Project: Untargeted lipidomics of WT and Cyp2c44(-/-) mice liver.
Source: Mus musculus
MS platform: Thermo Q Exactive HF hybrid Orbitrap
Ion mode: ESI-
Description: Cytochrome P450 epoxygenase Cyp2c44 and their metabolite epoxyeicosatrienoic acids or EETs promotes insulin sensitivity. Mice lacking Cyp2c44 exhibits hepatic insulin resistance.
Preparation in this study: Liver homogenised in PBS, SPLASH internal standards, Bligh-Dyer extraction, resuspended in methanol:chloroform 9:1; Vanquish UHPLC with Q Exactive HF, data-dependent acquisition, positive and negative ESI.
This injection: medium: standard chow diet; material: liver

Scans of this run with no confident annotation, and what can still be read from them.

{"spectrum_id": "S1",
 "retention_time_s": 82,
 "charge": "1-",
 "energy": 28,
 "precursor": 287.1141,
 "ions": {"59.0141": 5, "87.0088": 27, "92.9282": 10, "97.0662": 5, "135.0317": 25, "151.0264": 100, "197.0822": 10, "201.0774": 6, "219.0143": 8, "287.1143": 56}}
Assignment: Best ion formula, uncertain: C13H19O7-. Much of the strong signal is not assigned to this ion. The spectrum may be mixed.

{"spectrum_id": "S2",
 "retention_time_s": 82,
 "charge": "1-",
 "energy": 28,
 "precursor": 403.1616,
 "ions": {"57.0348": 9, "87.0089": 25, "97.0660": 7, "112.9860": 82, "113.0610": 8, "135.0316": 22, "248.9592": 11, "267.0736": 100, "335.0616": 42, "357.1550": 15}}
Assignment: Best ion formula, uncertain: C18H27O10-. The spectrum may be mixed.

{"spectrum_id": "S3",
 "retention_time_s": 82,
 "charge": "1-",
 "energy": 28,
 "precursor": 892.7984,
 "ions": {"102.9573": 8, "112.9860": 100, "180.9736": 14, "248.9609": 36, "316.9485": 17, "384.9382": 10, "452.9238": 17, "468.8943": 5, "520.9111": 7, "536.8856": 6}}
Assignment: Reads as salt cluster ion (C13H9O22F6Na8K2-). Confidence 0.89.
